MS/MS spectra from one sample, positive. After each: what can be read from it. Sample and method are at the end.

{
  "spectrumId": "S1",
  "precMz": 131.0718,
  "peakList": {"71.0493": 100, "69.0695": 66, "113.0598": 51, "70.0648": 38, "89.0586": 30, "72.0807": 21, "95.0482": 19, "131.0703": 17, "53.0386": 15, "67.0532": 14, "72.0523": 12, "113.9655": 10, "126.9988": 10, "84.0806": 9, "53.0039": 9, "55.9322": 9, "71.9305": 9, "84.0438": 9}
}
Mass differences fit H2O to 113.0598, 2 H2O to 95.0482, C2H4O2 to 71.0493. Low-mass fragments fit 70.0648 C4H8N+, 69.0695 C5H9+, 53.0386 C4H5+. It comes off at 1.1 min.

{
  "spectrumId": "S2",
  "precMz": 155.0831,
  "peakList": {"155.0806": [100, "C7H11N2O2+ precursor"], "70.0648": [57, "C4H8N+ (C3H3NO2 lost)"], "127.0863": [34, "C6H11N2O+ (CO lost)"], "113.9642": 19, "99.0917": [17, "C5H11N2+ (C2O2 lost)"], "131.9734": 14, "72.9371": 10, "79.0210": 9, "82.0651": [9, "C5H8N+ (C2H3NO2 lost)"], "98.0599": [8, "C5H8NO+ (C2H3NO lost)"], "128.0902": 7, "67.0545": [6, "C5H7+ (C2H4N2O2 lost)"], "65.0388": [5, "C5H5+ (C2H6N2O2 lost)"], "71.0674": 5, "85.0388": [4, "C3H5N2O+ (C4H6O lost)"], "136.0736": 4, "110.0606": [4, "C6H8NO+ (CH3NO lost)"], "112.0738": 4}
}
Tentatively Cyclo-prolylglycine, O=C1NCC(=O)N2CCCC12 or a related isomer (C7H10N2O2, [M+H]+). It comes off at 1.1 min.
Structure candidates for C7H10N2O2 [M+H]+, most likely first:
Cyclo-prolylglycine, O=C1NCC(=O)N2CCCC12: 0.57
3-propylidenepiperazine-2,5-dione, CCC=C1NC(=O)CNC1=O: 0.07
3-propan-2-ylidenepiperazine-2,5-dione, CC(C)=C1NC(=O)CNC1=O: 0.07
6,7,8,8a-tetrahydro-4H-pyrrolo[1,2-a]pyrazine-1,3-dione, O=C1CN2CCCC2C(=O)N1: 0.04
none of these: 0.25

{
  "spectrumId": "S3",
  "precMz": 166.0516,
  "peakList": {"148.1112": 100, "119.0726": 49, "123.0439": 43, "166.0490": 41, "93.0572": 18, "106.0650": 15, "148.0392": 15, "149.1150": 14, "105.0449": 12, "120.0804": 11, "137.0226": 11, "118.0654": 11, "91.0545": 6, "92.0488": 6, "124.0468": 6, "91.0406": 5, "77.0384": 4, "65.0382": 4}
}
Ion C8H8NO3+, likely [M+H]+ of C8H7NO3; structure open. It comes off at 1.1 min.

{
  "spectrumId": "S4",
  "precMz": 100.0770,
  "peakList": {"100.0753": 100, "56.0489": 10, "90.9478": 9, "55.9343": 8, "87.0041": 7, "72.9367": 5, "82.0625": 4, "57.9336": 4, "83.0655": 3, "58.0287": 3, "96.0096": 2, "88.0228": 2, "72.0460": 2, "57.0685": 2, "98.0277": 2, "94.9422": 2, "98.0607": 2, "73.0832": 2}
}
Ion C5H10NO+, likely [M+H]+ of C5H9NO; structure open. It comes off at 1.4 min.

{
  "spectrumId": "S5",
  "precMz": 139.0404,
  "peakList": {"95.0483": [100, "C6H7O+ (CO2 lost)"], "121.0276": [94, "C7H5O2+ (H2O lost)"], "105.0449": 65, "65.0395": [25, "C5H5+ (C2H2O3 lost)"], "106.0494": 19, "79.0201": 18, "55.9339": 13, "90.9473": 12, "121.0483": 11, "77.0384": [11, "C6H5+ (CH2O3 lost)"], "91.0540": 11, "108.9579": 10, "123.0434": 8, "108.0435": 7, "55.0533": [6, "C4H7+ (C3O3 lost)"], "94.0342": 6, "120.0434": 6, "121.0746": 6}
}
Ion C7H7O3+, likely [M+H]+ of C7H6O3; structure open. It comes off at 1.6 min.
Structure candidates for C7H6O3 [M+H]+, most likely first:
4-Hydroxybenzoic acid, O=C(O)c1ccc(O)cc1: 0.07
Salicylic acid, O=C(O)c1ccccc1O: 0.05
2-pyran-4-ylideneacetic acid, O=C(O)C=C1C=COC=C1: 0.04
none of these: 0.84

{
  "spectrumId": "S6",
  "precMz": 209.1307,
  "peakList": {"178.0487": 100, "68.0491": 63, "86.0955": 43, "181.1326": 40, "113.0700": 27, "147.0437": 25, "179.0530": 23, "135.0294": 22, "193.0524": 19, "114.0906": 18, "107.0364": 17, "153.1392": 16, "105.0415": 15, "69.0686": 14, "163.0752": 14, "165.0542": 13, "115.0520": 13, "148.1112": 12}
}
Composition C11H17N2O2+; not identified further. A better scan would help confirm this. Much of the strong signal is not assigned to this ion. It comes off at 1.6 min.

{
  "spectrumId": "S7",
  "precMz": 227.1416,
  "peakList": {"86.0962": [100, "C5H12N+"], "181.1336": [64, "C10H17N2O+ (CH2O2 lost)"], "114.0553": [43, "C5H8NO2+"], "68.0490": [31, "C4H6N+"], "153.1381": [23, "C9H17N2+ (C2H2O3 lost)"], "96.0442": [17, "C5H6NO+"], "113.0715": [15, "C5H9N2O+"], "113.9613": 13, "69.0334": [12, "C4H5O+"], "182.1357": 11, "86.0588": [10, "C4H8NO+"], "87.0997": 8, "84.0438": [7, "C4H6NO+"], "82.0647": [7, "C5H8N+"], "90.9479": 6, "163.9408": 6, "85.0551": 6, "185.1272": [6, "C9H17N2O2+ (C2H2O lost)"]}
}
Ion C11H19N2O3+, likely [M+H]+ of C11H18N2O3; structure open. It comes off at 1.7 min.
Structure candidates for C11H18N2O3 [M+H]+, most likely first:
CC(C)CC1NC(=O)C2C(O)CCN2C1=O: 0.06
CCC(C)C1NC(=O)C2C(O)CCN2C1=O: 0.06
CC(C)CC1N=C(O)C2CCC(O)N2C1=O: 0.05
Staphyloamide A, CCC(C)C1NC(=O)C2(O)CCCN2C1=O: 0.04
none of these: 0.79

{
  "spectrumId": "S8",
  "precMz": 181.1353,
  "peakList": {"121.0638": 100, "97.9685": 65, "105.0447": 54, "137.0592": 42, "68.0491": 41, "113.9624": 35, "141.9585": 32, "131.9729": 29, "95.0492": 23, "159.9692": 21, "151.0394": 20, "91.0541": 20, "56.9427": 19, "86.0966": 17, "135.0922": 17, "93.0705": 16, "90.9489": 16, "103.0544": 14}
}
Best ion formula, uncertain: C10H17N2O+. A better scan would help confirm this. Much of the strong signal is not assigned to this ion. It comes off at 1.7 min.

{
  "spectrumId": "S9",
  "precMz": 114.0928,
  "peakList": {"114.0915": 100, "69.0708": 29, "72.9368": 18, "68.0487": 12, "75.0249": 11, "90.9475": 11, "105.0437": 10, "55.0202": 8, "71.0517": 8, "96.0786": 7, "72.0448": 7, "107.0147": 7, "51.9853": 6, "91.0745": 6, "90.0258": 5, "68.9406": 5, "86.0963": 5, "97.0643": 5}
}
Ion C6H12NO+, likely [M+H]+ of C6H11NO; structure open. It comes off at 1.8 min.

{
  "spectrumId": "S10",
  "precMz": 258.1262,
  "peakList": {"130.0652": [100, "C9H8N+"], "197.1272": 28, "131.0677": 22, "136.0751": [20, "C8H10NO+"], "103.0546": [15, "C8H7+"], "120.0800": [15, "C8H10N+"], "91.0537": [10, "C7H7+"], "170.0585": [9, "C11H8NO+ (C3H8N2O lost)"], "98.0598": [7, "C5H8NO+"], "180.0615": 6, "169.1345": 6, "219.1064": 6, "146.0959": [5, "C10H12N+"], "231.1162": 5, "215.1215": 4, "105.0462": 4, "93.0678": 4, "121.1022": 4}
}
Ion C14H16N3O2+, likely [M+H]+ of C14H15N3O2; structure open. It comes off at 1.9 min.

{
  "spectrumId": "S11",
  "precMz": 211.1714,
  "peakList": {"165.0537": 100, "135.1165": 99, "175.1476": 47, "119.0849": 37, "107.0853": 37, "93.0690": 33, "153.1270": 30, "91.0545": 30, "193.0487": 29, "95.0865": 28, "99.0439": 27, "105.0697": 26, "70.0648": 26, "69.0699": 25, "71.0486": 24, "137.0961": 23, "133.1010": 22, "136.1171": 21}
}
Mass differences fit 2 H2O to 175.1476. It comes off at 2.0 min.

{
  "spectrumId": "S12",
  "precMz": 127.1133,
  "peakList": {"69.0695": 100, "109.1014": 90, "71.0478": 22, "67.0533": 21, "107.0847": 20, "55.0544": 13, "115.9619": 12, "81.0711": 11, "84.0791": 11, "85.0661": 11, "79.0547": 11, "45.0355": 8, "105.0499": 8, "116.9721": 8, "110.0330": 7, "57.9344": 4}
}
Mass differences fit H2O to 109.1014, C3H6 to 85.0661, C2H6O to 81.0711. Low-mass fragments fit 109.1014 C8H13+, 69.0695 C5H9+, 55.0544 C4H7+. It comes off at 2.1 min.

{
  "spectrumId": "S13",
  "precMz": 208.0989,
  "peakList": {"120.0806": [100, "C8H10N+ phenylalanine immonium"], "103.0539": [32, "C8H7+"], "121.0844": 15, "105.0438": 8, "166.0861": [7, "C9H12NO2+ (C2H2O lost)"], "91.0539": [6, "C7H7+ benzyl/tropylium"], "104.0572": 4, "131.0481": 4, "93.0697": 3, "149.0596": 2, "77.0389": 2, "70.0659": 2, "160.0750": 2, "183.1471": 2}
}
[M+H]+ of C11H13NO3, probably N-acetylphenylalanine, CC(=O)NC(Cc1ccccc1)C(=O)O. It comes off at 2.2 min.
Structure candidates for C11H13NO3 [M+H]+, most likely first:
N-acetylphenylalanine, CC(=O)NC(Cc1ccccc1)C(=O)O: 0.87
none of these: 0.13

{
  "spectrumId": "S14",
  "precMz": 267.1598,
  "peakList": {"143.0699": [100, "C7H11O3+"], "267.1566": [93, "C15H23O4+ precursor"], "125.0591": [86, "C7H9O2+"], "81.0697": [61, "C6H9+"], "97.0643": [57, "C6H9O+"], "109.0650": [49, "C7H9O+"], "107.0848": [48, "C8H11+"], "105.0699": [41, "C8H9+"], "125.0957": [38, "C8H13O+"], "79.0541": [35, "C6H7+"], "109.1006": [34, "C8H13+"], "119.0852": [27, "C9H11+"], "127.0754": [20, "C7H11O2+"], "105.0431": 20, "91.0540": [18, "C7H7+"], "159.1157": [17, "C12H15+"], "145.0999": [17, "C11H13+"], "161.1332": [16, "C12H17+"]}
}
Best ion formula, uncertain: C15H23O4+. It comes off at 2.9 min.

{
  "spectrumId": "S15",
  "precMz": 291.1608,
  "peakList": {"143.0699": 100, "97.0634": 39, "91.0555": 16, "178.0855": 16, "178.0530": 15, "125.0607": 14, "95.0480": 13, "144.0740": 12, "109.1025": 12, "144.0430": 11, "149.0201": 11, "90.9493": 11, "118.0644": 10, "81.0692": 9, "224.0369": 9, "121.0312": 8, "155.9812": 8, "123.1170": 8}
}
Low-mass fragments fit 123.1170 C9H15+, 118.0644 C8H8N+, 81.0692 C6H9+. It comes off at 2.9 min.

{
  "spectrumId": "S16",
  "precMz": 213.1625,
  "peakList": {"140.0493": 100, "140.1422": [94, "C9H18N+ (C2H3NO2 lost)"], "86.0962": [87, "C5H12N+"], "185.0722": 81, "168.1374": [63, "C10H18NO+ (CH3NO lost)"], "211.1435": 58, "72.0797": [54, "C4H10N+"], "114.0911": [53, "C6H12NO+ (C5H9NO lost)"], "185.1636": [52, "C10H21N2O+ (CO lost)"], "93.0682": 48, "135.1157": [47, "C10H15+ (CH6N2O2 lost)"], "70.0660": [43, "C4H8N+"], "173.0978": 39, "149.9399": 38, "85.0643": [36, "C5H9O+"], "98.0609": [36, "C5H8NO+"], "100.0391": [33, "C4H6NO2+"], "55.0547": [32, "C4H7+"]}
}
Best ion formula, uncertain: C11H21N2O2+. It comes off at 2.9 min.

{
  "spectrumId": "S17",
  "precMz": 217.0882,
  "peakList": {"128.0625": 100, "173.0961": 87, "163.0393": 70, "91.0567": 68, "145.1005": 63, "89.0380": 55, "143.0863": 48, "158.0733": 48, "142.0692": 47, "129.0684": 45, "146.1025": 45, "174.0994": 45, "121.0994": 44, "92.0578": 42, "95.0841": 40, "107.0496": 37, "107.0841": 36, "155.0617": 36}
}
Formula candidates: C13H13O3+ (score 0.89, explains 49%). If C13H13O3+: fragments: 173.0961 C12H13O+, 163.0393 C9H7O3+, 145.1005 C11H13+, 143.0863 C11H11+, 107.0496 C7H7O+, 89.0380 C7H5+. Mass differences fit CO2 to 173.0961, C2H2O3 to 143.0863. It comes off at 3.3 min.

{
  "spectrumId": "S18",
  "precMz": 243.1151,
  "peakList": {"120.0804": [100, "C8H10N+"], "68.0497": [28, "C4H6N+"], "103.0531": [22, "C8H7+"], "70.0652": [16, "C4H8N+"], "91.0533": [15, "C7H7+"], "153.0652": [13, "C7H9N2O2+ (C7H6 lost)"], "215.1144": 11, "217.1346": 10, "161.0570": 10, "98.0609": [9, "C5H8NO+"], "105.0703": [8, "C8H9+"], "151.0495": [8, "C7H7N2O2+ (C7H8 lost)"], "154.0745": 8, "172.0843": 7, "175.0869": [7, "C10H11N2O+ (C4H4O lost)"], "121.0857": 6, "133.0627": 6, "163.0374": 6}
}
Composition C14H15N2O2+; not identified further. It comes off at 3.4 min.
Structure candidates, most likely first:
cyclo(-L-Phe-D-6-Hyp), O=C1C(Cc2ccccc2)N=C(O)C2(O)CCCN12 as [M+H-H2O]+: 0.28
cyclo(6,7-en-Pro-Phe), O=C1NC(Cc2ccccc2)C(=O)N2CCC=C12 as [M+H]+: 0.09
3S-hydroxylcyclo(S-Pro-S-Phe), O=C1NC(Cc2ccccc2)C(=O)N2C(O)CCC12 as [M+H-H2O]+: 0.08
none of these: 0.55

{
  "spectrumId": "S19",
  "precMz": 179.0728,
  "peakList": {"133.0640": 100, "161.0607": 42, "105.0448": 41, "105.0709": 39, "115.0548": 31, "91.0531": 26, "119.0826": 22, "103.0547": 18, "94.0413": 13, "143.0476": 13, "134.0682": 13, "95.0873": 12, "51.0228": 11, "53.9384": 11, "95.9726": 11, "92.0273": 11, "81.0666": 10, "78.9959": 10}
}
Composition C10H11O3+; not identified further. It comes off at 3.6 min.

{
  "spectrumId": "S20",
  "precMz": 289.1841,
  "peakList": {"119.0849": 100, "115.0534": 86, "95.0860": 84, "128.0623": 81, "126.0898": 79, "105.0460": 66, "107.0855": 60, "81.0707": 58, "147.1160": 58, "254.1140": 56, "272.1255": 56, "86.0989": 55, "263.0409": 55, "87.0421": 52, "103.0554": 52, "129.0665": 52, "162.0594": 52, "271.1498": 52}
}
Best ion formula, uncertain: C18H25O3+. A better scan would help confirm this. Much of the strong signal is not assigned to this ion. It comes off at 3.6 min.

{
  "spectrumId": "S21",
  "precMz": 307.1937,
  "peakList": {"105.0702": [100, "C8H9+"], "145.0998": [99, "C11H13+"], "91.0540": [89, "C7H7+"], "131.0857": [86, "C10H11+"], "117.0692": [75, "C9H9+"], "129.0703": [75, "C10H9+"], "79.0539": [71, "C6H7+"], "141.0699": [68, "C11H9+"], "128.0621": [63, "C10H8+•"], "81.0688": [61, "C6H9+"], "185.1339": 57, "153.0699": [56, "C12H9+"], "183.1158": 56, "115.0537": [51, "C9H7+"], "119.0846": [50, "C9H11+"], "157.1006": [50, "C12H13+"], "155.0849": [50, "C12H11+"], "143.0856": [46, "C11H11+"]}
}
Ion C18H27O4+, likely [M+H]+ of C18H26O4; structure open. It comes off at 3.7 min.

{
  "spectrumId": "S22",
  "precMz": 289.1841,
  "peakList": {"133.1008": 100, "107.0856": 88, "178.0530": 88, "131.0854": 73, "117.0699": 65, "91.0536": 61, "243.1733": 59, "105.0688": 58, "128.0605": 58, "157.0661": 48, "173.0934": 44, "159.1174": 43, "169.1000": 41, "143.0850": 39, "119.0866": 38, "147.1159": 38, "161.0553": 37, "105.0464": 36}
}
Best ion formula, uncertain: C18H25O3+. It comes off at 3.9 min.

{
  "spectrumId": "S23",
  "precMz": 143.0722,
  "peakList": {"68.9970": [100, "C3HO2+ (C4H10O lost)"], "97.0646": [99, "C6H9O+ (CH2O2 lost)"], "79.0538": [32, "C6H7+ (CH2O2 + H2O lost)"], "105.0443": 31, "98.0678": 29, "107.0475": 19, "69.0700": [18, "C5H9+ (C2H2O3 lost)"], "95.0485": [16, "C6H7O+ (CH4O2 lost)"], "96.0536": 12, "53.0383": [12, "C4H5+ (C3H6O3 lost)"], "125.0615": 11, "70.0014": 10, "126.0613": 10, "65.0399": 9, "78.0472": 8, "115.0532": 8, "128.0629": 8, "129.0706": 8}
}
Ion C7H11O3+, likely [M+H]+ of C7H10O3; structure open. It comes off at 4.1 min.

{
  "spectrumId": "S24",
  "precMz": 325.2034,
  "peakList": {"131.0840": 100, "91.0543": [86, "C7H7+"], "128.0612": [73, "C10H8+•"], "129.0696": [65, "C10H9+"], "171.1155": [52, "C13H15+"], "169.1016": [51, "C13H13+"], "173.1325": [51, "C13H17+"], "93.0703": [46, "C7H9+"], "145.1018": [45, "C11H13+"], "105.0702": [41, "C8H9+"], "117.0699": [41, "C9H9+"], "141.0677": 40, "161.0965": [40, "C11H13O+"], "115.0543": [40, "C9H7+"], "95.0851": [38, "C7H11+"], "107.0489": [35, "C7H7O+"], "143.0853": [35, "C11H11+"], "119.0845": [34, "C9H11+"]}
}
Ion C18H29O5+, likely [M+H]+ of C18H28O5; structure open. It comes off at 4.5 min.

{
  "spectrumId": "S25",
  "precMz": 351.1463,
  "peakList": {"163.0381": [100, "C9H7O3+"], "219.1010": [66, "C13H15O3+"], "181.0489": [52, "C9H9O4+"], "133.0507": 14, "187.0155": 13, "349.1696": 12, "182.0535": 9, "177.0536": [8, "C10H9O3+"], "205.0240": 8, "159.0453": 7, "135.0423": 5, "220.1065": 5, "233.0211": 5, "178.0606": 5, "73.0285": [5, "C3H5O2+"], "120.0811": 4, "97.0265": 4, "164.0426": 4}
}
Best ion formula, uncertain: C18H23O7+. It comes off at 4.7 min.

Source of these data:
Source: Stachybotrys
Mass spectrometer: Xevo G2 Q-Tof
Treatment: alanine
Title: Stachybotrys at
